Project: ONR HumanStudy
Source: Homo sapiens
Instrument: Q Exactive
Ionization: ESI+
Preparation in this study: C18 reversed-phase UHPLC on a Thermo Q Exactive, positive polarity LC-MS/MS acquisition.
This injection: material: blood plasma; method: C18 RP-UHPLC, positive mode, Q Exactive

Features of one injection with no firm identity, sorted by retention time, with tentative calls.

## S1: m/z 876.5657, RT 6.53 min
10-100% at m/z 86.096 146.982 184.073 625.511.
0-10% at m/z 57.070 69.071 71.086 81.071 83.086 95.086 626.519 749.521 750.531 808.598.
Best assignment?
Low-mass fragments fit 95.086 C7H11+, 86.096 C5H12N+, 81.071 C6H9+, 69.071 C5H9+. No formula scored well. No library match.

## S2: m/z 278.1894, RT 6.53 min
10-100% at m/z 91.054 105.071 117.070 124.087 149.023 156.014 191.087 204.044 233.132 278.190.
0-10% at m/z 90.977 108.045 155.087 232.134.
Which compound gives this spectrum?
Ion formula C20H24N+; adduct and structure open. Some main peaks are unassigned, so the spectrum may be mixed.

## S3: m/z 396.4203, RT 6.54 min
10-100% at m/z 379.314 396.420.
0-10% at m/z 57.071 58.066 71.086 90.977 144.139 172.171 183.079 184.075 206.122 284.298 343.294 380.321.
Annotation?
Low-mass fragments fit 144.139 C8H18NO+, 71.086 C5H11+, 58.066 C3H8N+, 57.071 C4H9+. No formula scored well. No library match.

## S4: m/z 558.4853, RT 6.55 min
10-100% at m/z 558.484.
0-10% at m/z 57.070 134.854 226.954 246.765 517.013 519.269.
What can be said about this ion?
Ion formula C34H65NNaO3+; adduct and structure open. This ion alone may not settle the call.

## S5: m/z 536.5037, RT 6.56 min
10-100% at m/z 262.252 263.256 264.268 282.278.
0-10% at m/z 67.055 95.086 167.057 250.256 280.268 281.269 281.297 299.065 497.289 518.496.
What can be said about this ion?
A weak lead: Cer 34:2;O2, C34H65NO3, [M+H]+. This ion alone may not settle the call.
Assigned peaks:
- 262.252 C18H32N+
- 264.268 C18H34N+
- 282.278 C18H36NO+

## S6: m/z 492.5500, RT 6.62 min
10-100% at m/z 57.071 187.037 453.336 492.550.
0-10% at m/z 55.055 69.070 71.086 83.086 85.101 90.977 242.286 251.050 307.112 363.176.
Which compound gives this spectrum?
Tentative composition C34H70N+. This ion alone may not settle the call.

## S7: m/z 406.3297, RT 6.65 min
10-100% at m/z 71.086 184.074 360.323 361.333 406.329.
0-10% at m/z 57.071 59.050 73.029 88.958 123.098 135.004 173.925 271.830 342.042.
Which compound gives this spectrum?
Losses from the precursor: CH2O2 to 360.323. Low-mass fragments fit 73.029 C3H5O2+, 71.086 C5H11+, 59.050 C3H7O+, 57.071 C4H9+. No formula scored well. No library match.

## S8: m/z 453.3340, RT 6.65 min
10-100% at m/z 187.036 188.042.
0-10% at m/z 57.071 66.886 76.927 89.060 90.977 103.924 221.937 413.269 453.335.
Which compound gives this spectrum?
Tentative composition C30H45O3+. A better scan would help confirm this. Some main peaks are unassigned, so the spectrum may be mixed.

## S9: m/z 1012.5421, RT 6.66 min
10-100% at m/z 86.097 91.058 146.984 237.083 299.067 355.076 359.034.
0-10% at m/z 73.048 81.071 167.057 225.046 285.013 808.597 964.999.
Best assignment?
Low-mass fragments fit 81.071 C6H9+. No formula scored well. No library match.

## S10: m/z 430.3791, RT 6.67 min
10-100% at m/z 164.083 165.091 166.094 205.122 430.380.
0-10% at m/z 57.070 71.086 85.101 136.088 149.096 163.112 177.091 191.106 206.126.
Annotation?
Low-mass fragments fit 57.070 C4H9+. No formula scored well. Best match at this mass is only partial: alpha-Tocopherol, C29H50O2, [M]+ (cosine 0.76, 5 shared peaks).

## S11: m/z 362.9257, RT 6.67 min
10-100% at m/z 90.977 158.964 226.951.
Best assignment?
Likely salt cluster ion: C5H5O10Na6+.

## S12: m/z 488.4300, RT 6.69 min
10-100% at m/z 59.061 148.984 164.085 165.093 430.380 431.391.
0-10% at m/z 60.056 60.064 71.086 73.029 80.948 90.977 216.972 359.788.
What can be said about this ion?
Low-mass fragments fit 73.029 C3H5O2+, 59.061 C2H7N2+. No formula scored well. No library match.

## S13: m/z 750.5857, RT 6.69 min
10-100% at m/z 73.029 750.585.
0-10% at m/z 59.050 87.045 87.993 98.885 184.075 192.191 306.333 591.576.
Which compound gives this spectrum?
A weak lead: HexCer 36:1;O2, C42H81NO8, [M+Na]+. This ion alone may not settle the call.
Assigned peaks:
- 59.050 C3H7O+
- 73.029 C3H5O2+
- 87.045 C4H7O2+
- 184.075 C12H10NO+
- 750.585 C42H81NNaO8+ precursor

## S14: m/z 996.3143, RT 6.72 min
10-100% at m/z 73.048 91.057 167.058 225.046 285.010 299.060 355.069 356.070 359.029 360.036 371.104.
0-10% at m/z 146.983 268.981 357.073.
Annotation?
Reads as siloxane background ion.

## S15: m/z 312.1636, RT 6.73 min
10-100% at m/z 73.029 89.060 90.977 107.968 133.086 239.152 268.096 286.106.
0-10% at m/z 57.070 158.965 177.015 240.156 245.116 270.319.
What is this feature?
Low-mass fragments fit 89.060 C4H9O2+, 73.029 C3H5O2+, 57.070 C4H9+. Often a marker: 89.060 (polyethylene glycol unit); isomers are possible. No formula scored well. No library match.

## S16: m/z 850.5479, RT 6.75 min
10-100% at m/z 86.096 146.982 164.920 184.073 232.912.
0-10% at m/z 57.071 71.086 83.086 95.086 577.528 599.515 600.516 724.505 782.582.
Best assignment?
Low-mass fragments fit 86.096 C5H12N+, 57.071 C4H9+. No formula scored well. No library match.

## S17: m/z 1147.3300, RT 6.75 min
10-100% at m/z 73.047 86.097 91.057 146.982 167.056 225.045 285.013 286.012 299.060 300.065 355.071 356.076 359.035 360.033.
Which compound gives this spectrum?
Reads as siloxane background ion.

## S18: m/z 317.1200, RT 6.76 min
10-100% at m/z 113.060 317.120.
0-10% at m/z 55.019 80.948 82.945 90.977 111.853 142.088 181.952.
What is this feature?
Ion C12H22NaO8+, likely [M+Na]+ of C12H22O8; structure open. This ion alone may not settle the call.
Assigned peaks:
- 55.019 C3H3O+
- 113.060 C6H9O2+
- 317.120 C12H22NaO8+ precursor

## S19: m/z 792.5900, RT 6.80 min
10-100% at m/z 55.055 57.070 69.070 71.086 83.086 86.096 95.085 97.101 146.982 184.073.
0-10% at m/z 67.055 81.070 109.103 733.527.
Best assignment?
Ion formula C46H83NO7P+; adduct and structure open. Class: Glycerophospholipids.
Assigned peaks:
- 55.055 C4H7+
- 57.070 C4H9+
- 67.055 C5H7+
- 69.070 C5H9+
- 71.086 C5H11+
- 81.070 C6H9+
- 83.086 C6H11+
- 86.096 C5H12N+
- 95.085 C7H11+
- 97.101 C7H13+
- 184.073 C5H15NO4P+

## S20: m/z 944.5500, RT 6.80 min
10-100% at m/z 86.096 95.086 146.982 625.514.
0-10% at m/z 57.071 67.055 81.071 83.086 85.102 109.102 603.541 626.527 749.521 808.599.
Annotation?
Low-mass fragments fit 95.086 C7H11+, 86.096 C5H12N+, 81.071 C6H9+. Often a marker: 86.096 (leucine or isoleucine immonium); isomers are possible. No formula scored well. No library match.

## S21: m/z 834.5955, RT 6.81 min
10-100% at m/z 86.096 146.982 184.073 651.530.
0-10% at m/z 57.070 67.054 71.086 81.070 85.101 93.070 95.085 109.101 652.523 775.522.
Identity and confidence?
Ion C46H86NNaO8P+, likely [M+Na]+ of C46H86NO8P; structure open.
Assigned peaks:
- 57.070 C4H9+
- 81.070 C6H9+
- 86.096 C5H12N+
- 93.070 C7H9+
- 95.085 C7H11+
- 146.982 C2H5NaO4P+
- 775.522 C43H77NaO8P+ (loss of C3H9N)

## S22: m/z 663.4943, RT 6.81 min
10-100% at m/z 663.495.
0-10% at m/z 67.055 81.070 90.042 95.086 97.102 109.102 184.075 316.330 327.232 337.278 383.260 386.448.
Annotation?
Low-mass fragments fit 109.102 C8H13+, 97.102 C7H13+, 95.086 C7H11+, 81.070 C6H9+, 67.055 C5H7+. No formula scored well. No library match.

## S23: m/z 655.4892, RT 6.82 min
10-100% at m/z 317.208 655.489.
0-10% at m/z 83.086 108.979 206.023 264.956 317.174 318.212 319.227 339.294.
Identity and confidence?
Tentative composition C39H68NaO6+.
Assigned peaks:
- 317.208 C18H30NaO3+
- 655.489 C39H68NaO6+ precursor

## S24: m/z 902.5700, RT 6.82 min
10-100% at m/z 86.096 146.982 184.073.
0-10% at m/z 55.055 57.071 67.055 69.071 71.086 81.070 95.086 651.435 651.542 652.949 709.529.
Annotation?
Low-mass fragments fit 86.096 C5H12N+, 71.086 C5H11+, 57.071 C4H9+. No formula scored well. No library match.

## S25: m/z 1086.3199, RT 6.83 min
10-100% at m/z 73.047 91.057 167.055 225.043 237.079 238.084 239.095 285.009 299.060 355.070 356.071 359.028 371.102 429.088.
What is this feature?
Reads as siloxane background ion.

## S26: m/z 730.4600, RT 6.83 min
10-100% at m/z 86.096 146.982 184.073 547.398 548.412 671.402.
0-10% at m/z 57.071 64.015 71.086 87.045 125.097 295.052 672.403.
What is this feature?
A weak lead: PC 28:1;O2, C36H70NO10P, [M+Na]+. A better scan would help confirm this.
Assigned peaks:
- 57.071 C4H9+
- 64.015 C2H3NNa+
- 71.086 C5H11+
- 86.096 C5H12N+
- 87.045 C4H7O2+
- 125.097 C8H13O+
- 146.982 C2H5NaO4P+

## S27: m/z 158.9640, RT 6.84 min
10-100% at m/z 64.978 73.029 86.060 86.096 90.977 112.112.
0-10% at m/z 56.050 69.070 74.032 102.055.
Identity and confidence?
No formula scored well. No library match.

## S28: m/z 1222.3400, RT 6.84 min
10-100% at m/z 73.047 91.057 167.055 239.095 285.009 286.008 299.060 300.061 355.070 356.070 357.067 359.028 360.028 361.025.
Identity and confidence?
Reads as siloxane background ion.

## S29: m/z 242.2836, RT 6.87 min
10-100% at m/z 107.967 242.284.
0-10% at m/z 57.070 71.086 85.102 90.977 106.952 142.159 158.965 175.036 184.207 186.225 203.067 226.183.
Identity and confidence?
Ion formula C16H36N+; adduct and structure open.
